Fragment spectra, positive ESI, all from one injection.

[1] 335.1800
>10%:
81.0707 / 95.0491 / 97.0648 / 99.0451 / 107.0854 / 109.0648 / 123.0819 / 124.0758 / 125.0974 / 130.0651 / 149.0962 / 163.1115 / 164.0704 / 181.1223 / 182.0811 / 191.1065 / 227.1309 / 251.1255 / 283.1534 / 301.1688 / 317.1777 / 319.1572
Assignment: Small ions: 130.0651 C9H8N+, 107.0854 C8H11+, 99.0451 C5H7O2+, 81.0707 C6H9+. Often a marker: 130.0651 (indole methylene); isomers are possible. tR 166 s.

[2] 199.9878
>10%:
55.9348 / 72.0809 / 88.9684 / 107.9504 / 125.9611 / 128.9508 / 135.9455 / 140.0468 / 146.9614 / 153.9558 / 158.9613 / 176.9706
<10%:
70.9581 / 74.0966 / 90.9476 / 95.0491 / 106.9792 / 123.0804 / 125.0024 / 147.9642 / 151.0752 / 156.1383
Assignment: Reads as inorganic or metal-containing ion. Estimated probability 0.80. tR 167 s.

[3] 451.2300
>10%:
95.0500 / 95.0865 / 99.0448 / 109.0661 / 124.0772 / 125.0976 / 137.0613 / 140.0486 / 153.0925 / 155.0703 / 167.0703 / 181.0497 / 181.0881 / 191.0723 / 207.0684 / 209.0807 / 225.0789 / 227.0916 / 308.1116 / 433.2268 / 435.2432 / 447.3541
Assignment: Small ions: 109.0661 C7H9O+, 95.0865 C7H11+, 95.0500 C6H7O+. tR 167 s.

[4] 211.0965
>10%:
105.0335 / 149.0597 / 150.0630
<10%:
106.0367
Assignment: [M+H]+ of C11H14O4, probably 2-(2-Hydroxyethoxy)ethyl benzoate, O=C(OCCOCCO)c1ccccc1. Likely class: Benzene and substituted derivatives. Estimated probability 0.76. tR 168 s.
Ranked candidates for C11H14O4 [M+H]+: 2-(2-Hydroxyethoxy)ethyl benzoate, O=C(OCCOCCO)c1ccccc1: 0.76; not listed: 0.24

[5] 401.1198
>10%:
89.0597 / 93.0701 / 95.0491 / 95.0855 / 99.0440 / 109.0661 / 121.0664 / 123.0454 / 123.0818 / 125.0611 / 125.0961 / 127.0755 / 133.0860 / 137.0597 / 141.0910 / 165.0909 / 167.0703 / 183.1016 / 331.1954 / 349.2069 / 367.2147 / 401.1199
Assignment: Ion formula probably C19H22NaO8+. This ion alone may not settle the call. Estimated probability 0.65. tR 168 s.

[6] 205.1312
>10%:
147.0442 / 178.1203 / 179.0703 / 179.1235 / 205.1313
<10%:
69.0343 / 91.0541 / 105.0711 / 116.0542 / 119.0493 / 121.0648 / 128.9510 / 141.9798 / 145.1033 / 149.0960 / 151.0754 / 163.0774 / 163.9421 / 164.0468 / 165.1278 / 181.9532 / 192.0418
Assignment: Ion formula probably C10H18N2NaO+. Estimated probability 0.85. tR 169 s.

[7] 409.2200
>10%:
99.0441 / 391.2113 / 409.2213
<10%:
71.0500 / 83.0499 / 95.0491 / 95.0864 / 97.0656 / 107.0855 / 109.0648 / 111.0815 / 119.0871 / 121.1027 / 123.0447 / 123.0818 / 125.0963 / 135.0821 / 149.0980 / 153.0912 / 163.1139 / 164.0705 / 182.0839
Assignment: Likely formula C20H34O7 ([M+Na]+, ion C20H34NaO7+). Estimated probability 0.83. tR 170 s.

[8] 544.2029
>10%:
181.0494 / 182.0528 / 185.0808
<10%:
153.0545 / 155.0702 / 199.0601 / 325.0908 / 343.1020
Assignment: [M+NH4]+ of C24H30O13; a weak lead is COc1cc(C(=O)OCC2OC(Oc3cc(OC)c(OC)c(OC)c3)C(O)C(O)C2O)cc(OC)c1O or something close to it. Likely class: Tannins. Estimated probability 0.53. tR 170 s.
Ranked candidates for C24H30O13 [M+NH4]+: COc1cc(C(=O)OCC2OC(Oc3cc(OC)c(OC)c(OC)c3)C(O)C(O)C2O)cc(OC)c1O: 0.38; not listed: 0.62

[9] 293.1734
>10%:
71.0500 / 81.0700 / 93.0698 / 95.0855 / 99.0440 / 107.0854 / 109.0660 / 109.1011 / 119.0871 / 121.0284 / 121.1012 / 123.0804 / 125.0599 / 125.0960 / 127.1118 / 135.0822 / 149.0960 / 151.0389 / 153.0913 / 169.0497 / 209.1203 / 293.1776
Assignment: Likely formula C17H24O4 ([M+H]+, ion C17H25O4+). Estimated probability 0.82. tR 172 s.

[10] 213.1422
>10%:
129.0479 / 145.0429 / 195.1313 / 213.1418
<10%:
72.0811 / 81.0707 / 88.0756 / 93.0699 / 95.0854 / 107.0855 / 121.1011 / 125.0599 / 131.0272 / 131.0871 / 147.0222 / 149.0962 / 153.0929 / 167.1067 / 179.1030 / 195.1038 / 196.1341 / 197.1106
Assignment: Precursor loses H2O to 195.1313. Small ions: 121.1011 C9H13+, 107.0855 C8H11+, 95.0854 C7H11+, 93.0699 C7H9+, 81.0707 C6H9+, 72.0811 C4H10N+. tR 172 s.

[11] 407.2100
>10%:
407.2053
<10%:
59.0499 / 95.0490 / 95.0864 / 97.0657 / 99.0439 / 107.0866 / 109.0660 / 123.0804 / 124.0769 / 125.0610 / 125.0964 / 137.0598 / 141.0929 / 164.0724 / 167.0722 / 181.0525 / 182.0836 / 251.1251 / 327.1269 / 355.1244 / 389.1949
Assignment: Small ions: 125.0610 C7H9O2+, 124.0769 C7H10NO+, 109.0660 C7H9O+, 107.0866 C8H11+, 97.0657 C6H9O+, 95.0864 C7H11+, 59.0499 C3H7O+. tR 173 s.

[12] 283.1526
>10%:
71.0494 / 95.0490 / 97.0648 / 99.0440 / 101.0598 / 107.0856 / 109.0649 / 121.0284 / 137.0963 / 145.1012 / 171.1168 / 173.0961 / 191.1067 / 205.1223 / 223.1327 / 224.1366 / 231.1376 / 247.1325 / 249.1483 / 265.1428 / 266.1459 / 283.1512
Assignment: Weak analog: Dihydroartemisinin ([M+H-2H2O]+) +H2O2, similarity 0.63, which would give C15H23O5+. Ranked ion formulas (unconfirmed): C15H23O5+ (93% of fragment height). Precursor loses H2O to 265.1428, 2 H2O to 247.1325, C2H4O2 to 223.1327, C6H10O4 to 137.0963. Small ions: 171.1168 C13H15+, 145.1012 C11H13+, 107.0856 C8H11+. tR 173 s.

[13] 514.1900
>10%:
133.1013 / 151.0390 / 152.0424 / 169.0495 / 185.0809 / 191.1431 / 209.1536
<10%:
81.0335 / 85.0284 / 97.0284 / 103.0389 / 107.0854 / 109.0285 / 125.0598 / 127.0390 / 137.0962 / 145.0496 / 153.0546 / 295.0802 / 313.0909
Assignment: [M+NH4]+ of C23H28O12; a weak lead is COc1cc(C(=O)OCC2OC(Oc3cc(OC)c(OC)c(OC)c3)C(O)C(O)C2O)ccc1O or something close to it. Likely class: Tannins. Estimated probability 0.52. tR 173 s.
Ranked candidates for C23H28O12 [M+NH4]+: COc1cc(C(=O)OCC2OC(Oc3cc(OC)c(OC)c(OC)c3)C(O)C(O)C2O)ccc1O: 0.11; not listed: 0.89

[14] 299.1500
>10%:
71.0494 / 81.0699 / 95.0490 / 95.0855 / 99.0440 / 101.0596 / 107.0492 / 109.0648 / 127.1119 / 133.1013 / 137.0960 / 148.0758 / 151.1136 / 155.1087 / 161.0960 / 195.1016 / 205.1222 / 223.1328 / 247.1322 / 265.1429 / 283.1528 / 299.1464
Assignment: Ranked ion formulas (unconfirmed): C16H19N4O2+ (86% of fragment height); C15H23O6+ (86% of fragment height). Precursor loses C6H10O5 to 137.0960. Small ions: 133.1013 C10H13+, 95.0855 C7H11+, 81.0699 C6H9+. tR 174 s.

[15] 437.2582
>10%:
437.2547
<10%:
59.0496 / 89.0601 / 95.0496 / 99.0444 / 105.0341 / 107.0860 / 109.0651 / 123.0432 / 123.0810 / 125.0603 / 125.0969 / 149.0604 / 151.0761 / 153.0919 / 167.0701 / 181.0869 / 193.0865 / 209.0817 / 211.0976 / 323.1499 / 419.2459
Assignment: Precursor loses H2O to 419.2459. Small ions: 107.0860 C8H11+, 89.0601 C4H9O2+, 59.0496 C3H7O+. Often a marker: 89.0601 (polyethylene glycol unit); isomers are possible. tR 176 s.

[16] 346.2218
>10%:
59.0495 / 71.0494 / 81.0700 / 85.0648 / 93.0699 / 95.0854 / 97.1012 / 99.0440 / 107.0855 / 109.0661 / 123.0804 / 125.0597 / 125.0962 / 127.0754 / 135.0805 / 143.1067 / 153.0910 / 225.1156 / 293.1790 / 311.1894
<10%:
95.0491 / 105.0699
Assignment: Likely formula C17H28O6 ([M+NH4]+, ion C17H32NO6+). Estimated probability 0.84. tR 176 s.

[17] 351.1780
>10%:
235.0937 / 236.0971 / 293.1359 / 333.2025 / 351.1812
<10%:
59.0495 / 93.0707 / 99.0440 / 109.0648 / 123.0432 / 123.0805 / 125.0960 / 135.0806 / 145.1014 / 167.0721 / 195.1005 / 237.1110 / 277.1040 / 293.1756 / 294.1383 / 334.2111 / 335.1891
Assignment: Likely formula C17H28O6 ([M+Na]+, ion C17H28NaO6+). A better scan would help confirm this. Estimated probability 0.83. tR 176 s.

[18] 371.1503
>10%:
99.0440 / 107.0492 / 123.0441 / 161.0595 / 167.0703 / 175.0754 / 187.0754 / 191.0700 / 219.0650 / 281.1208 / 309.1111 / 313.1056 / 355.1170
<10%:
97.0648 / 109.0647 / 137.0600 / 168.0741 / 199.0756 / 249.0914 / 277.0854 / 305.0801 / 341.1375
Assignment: Ion formula probably C21H23O6+. A better scan would help confirm this. Estimated probability 0.85. tR 177 s.
Ranked candidates for C21H24O7 [M+H-H2O]+: Simulanol, COc1cc(C2Oc3c(OC)cc(C=CCO)cc3C2CO)cc(OC)c1O: 0.14; not listed: 0.86

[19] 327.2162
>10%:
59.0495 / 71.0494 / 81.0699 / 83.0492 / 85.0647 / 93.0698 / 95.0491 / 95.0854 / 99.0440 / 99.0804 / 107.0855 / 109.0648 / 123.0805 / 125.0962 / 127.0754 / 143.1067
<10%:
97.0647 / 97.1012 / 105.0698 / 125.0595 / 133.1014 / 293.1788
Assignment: Likely formula C18H30O5 ([M+H]+, ion C18H31O5+). Estimated probability 0.84. tR 178 s.

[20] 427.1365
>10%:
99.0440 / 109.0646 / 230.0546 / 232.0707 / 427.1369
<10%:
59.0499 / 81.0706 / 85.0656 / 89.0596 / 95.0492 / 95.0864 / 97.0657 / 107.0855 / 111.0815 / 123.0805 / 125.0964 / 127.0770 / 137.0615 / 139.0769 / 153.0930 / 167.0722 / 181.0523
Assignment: Likely formula C21H24O8 ([M+Na]+, ion C21H24NaO8+). A better scan would help confirm this. Estimated probability 0.75. tR 178 s.

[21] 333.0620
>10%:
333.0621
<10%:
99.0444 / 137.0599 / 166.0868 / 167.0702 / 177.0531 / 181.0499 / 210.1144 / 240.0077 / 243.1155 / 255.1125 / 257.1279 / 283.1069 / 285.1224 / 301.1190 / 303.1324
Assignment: The ion is C12H14N4NaO4S+. This ion alone may not settle the call. tR 179 s.

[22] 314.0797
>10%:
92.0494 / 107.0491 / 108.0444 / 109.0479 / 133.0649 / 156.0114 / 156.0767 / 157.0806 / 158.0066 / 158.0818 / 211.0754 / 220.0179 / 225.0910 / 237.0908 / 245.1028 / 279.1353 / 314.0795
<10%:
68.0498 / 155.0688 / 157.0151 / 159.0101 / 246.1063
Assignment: Ranked ion formulas (unconfirmed): C12H16N3O5S+ (86% of fragment height). Small ions: 92.0494 C6H6N+, 68.0498 C4H6N+. tR 180 s.

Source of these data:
Species: Homo sapiens
MS platform: Q Exactive
Study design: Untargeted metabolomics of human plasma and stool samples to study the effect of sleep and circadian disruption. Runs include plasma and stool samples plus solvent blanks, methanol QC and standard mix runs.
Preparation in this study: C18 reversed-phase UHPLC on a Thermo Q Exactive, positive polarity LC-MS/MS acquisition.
Method: C18 RP-UHPLC, positive mode, Q Exactive
Material: feces
Study: ONR HumanStudy
Tags: Sleep
